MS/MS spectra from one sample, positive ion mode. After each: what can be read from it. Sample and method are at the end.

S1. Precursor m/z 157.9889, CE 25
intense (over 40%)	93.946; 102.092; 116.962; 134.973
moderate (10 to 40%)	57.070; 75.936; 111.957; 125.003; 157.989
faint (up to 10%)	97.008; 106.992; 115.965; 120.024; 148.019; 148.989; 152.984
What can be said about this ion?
Reads as inorganic or metal-containing ion.

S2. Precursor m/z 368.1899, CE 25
intense (over 40%)	160.061 [C6H10NO4+]; 282.110; 308.169 [C17H26NO2S+ loss of C2H4O2]; 322.184 [C18H28NO2S+ loss of CH2O2]; 368.189 [precursor]
moderate (10 to 40%)	69.070 [C5H9+]; 88.039 [C3H6NO2+]; 114.055 [C5H8NO2+]; 142.050 [C6H8NO3+]; 178.227; 262.163 [C16H24NS+]; 264.100; 281.106; 282.067; 283.066; 301.081; 324.078; 326.057
What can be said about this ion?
Ion formula probably C19H30NO4S+. The call may need more than this one scan.

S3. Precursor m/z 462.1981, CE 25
intense (over 40%)	251.128 [C14H19O4+]
moderate (10 to 40%)	209.118 [C12H17O3+]
faint (up to 10%)	269.139 [C14H21O5+]
Which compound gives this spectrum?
C20H32NO11+; most likely C20H28O11 as [M+NH4]+. No structure assigned.

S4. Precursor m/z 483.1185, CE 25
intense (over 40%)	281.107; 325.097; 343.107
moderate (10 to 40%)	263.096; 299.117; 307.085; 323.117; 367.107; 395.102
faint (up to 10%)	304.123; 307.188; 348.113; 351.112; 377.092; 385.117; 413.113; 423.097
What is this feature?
Tentative formulas, best first: C19H23N4O9S+ (score 0.11, explains 95%).

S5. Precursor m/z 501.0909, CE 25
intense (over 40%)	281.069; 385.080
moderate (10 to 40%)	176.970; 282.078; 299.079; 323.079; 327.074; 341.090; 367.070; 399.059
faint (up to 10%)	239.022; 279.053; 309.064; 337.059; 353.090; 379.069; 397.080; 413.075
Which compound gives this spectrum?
Tentative formulas, best first: C19H22N2O12P+ (score 0.14, explains 100%).

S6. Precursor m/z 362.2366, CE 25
intense (over 40%)	85.029 [C4H5O2+]; 255.160 [C14H23O4+]; 362.237 [precursor]
moderate (10 to 40%)	130.087 [C6H12NO2+]; 153.128 [C10H17O+]
faint (up to 10%)	60.081 [C3H10N+]; 61.893; 135.117 [C10H15+]; 144.102 [C7H14NO2+]; 174.013; 178.227; 212.068; 232.928; 278.858; 300.219; 301.969; 303.163 [C15H27O4S+ loss of C3H9N]; 321.079
Which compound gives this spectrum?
Ion formula probably C18H36NO4S+.
Candidates for C18H36NO4S [M]+, with the chance of each: C[N+](C)(C)CC(CC(=O)O)OC(=O)CCCCCCCCCCS (in silico), p=0.08; CSCCCCCCCCCC(=O)OC(CC(=O)O)C[N+](C)(C)C (in silico), p=0.08; none of these, p=0.84

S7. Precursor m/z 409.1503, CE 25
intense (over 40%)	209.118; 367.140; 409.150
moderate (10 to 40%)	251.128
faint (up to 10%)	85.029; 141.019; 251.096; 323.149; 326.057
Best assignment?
Tentative formulas, best first: C20H25O9+ (score 0.68, explains 80%). The first would be C20H24O9 as [M+H]+. If C20H25O9+: assigned ions: 367.140 C18H23O8+, 251.128 C14H19O4+, 209.118 C12H17O3+, 85.029 C4H5O2+. Neutral losses: C2H2O to 367.140.

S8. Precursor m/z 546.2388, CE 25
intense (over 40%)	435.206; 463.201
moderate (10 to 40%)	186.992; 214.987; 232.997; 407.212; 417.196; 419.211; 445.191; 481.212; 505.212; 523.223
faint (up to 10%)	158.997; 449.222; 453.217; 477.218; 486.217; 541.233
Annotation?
Tentative formulas, best first: C25H42NO8P2+ (score 0.53, explains 91%). If C25H42NO8P2+: assigned ions: 505.212 C23H39O8P2+, 486.217 C23H38NO6P2+, 481.212 C21H39O8P2+, 477.218 C22H39O7P2+, 463.201 C21H37O7P2+, 453.217 C20H39O7P2+, 449.222 C21H39O6P2+, 445.191 C21H35O6P2+, 435.206 C20H37O6P2+, 419.211 C20H37O5P2+, 417.196 C20H35O5P2+, 407.212 C19H37O5P2+, 232.997 C4H11O7P2+, 214.987 C4H9O6P2+, 186.992 C3H9O5P2+. Neutral losses: C5H7NO3 to 417.196.

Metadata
Study organism: Homo sapiens
Study: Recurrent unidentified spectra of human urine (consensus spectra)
